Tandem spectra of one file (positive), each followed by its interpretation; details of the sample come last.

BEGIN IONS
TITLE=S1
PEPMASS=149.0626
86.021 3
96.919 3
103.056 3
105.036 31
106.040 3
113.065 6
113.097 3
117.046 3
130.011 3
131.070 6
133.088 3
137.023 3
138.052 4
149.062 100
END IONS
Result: Neutral losses: CH2O2 to 103.056. RT = 52 s

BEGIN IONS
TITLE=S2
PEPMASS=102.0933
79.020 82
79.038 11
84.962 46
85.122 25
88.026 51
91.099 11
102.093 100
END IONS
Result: Ion formula probably C5H12NO+. Some main peaks are unassigned, so the spectrum may be mixed. RT = 65 s

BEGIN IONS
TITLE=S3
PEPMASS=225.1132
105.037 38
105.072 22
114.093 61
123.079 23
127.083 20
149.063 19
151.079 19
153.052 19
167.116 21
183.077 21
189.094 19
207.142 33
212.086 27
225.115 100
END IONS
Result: Ion formula probably C12H17O4+. This spectrum alone may not be enough to confirm it. Some main peaks are unassigned, so the spectrum may be mixed. RT = 66 s

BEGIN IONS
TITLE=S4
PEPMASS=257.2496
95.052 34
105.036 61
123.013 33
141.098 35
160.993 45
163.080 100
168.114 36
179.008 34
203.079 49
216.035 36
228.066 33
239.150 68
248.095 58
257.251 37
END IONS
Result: Unassigned. RT = 71 s

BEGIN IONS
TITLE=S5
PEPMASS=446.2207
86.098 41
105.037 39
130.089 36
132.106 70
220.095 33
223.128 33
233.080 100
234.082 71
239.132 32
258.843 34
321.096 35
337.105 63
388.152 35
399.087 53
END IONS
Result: By mass alone: 130.089 C6H12NO2+, 86.098 C5H12N+. Possible markers: 86.098 (leucine or isoleucine immonium). RT = 78 s

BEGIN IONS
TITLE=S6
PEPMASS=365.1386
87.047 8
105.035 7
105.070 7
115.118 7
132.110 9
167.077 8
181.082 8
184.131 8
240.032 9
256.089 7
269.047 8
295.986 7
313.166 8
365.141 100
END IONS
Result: The ion is C20H22NaO5+. Another ion of the same compound would help confirm this. RT = 88 s

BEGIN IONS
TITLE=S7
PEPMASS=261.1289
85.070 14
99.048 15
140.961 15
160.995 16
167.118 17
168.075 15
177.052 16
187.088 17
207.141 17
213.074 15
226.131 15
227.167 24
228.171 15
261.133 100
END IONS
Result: Unassigned. RT = 93 s

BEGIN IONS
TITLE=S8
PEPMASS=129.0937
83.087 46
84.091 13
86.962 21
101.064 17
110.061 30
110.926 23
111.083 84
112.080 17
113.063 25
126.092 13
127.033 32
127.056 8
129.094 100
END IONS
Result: Neutral losses: H2O to 111.083, CH2O2 to 83.087. By mass alone: 83.087 C6H11+. RT = 121 s

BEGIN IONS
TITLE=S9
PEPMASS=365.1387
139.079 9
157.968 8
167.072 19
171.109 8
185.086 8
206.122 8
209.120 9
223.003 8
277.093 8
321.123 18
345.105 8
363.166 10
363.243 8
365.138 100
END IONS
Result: The ion is C20H22NaO5+. Another ion of the same compound would help confirm this. RT = 122 s

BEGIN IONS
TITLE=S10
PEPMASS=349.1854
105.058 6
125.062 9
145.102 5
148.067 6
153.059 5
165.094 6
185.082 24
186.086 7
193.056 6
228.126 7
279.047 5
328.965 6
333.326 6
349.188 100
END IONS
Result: The ion is C14H30NaO8+. Another ion of the same compound would help confirm this. RT = 132 s

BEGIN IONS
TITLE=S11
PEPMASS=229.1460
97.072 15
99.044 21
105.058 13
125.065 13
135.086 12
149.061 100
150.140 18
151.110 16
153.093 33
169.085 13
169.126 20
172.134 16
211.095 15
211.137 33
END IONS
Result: Ion formula probably C12H21O4+. RT = 138 s

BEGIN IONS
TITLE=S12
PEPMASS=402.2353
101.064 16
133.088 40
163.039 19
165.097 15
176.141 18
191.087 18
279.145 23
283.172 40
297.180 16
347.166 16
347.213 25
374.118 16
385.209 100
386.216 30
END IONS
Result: Neutral losses: NH3 to 385.209. RT = 148 s

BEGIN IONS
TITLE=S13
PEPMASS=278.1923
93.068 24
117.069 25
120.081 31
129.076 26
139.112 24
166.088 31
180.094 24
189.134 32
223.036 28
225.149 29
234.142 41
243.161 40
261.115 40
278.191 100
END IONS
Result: Ion formula probably C20H24N+. Some main peaks are unassigned, so the spectrum may be mixed. RT = 149 s

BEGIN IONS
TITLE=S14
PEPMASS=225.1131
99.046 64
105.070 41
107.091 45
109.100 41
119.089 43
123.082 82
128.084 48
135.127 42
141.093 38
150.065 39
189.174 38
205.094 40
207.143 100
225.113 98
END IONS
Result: Ion formula probably C12H17O4+. Some main peaks are unassigned, so the spectrum may be mixed. RT = 152 s

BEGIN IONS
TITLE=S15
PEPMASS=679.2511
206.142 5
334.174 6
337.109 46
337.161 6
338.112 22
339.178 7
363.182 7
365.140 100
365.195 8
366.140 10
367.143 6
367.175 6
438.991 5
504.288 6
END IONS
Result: Ion formula probably C35H35N8O5S+. RT = 165 s.
Ranked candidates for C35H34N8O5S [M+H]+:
  [C-]#[N+]C(=Cc1cc2c(s1)-c1ccc(N(C)CCOC(=O)NCc3ccc(COc4nc(N)nc5nc[nH]c45)cc3)cc1C2(C)C)C(=O)OC: 0.23
  COC(=O)C(C#N)=Cc1cc2c(s1)-c1ccc(N(C)CCOC(=O)NCc3ccc(COc4nc(N)nc5nc[nH]c45)cc3)cc1C2(C)C: 0.08
  other: 0.69

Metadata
Sample origin: Homo sapiens
Instrument: maXis
Preparation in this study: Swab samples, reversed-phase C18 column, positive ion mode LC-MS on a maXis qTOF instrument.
This injection: method: C18 column, positive mode, maXis; material: skin swab, foot
Dataset: Surferbiome Morocco
MassIVE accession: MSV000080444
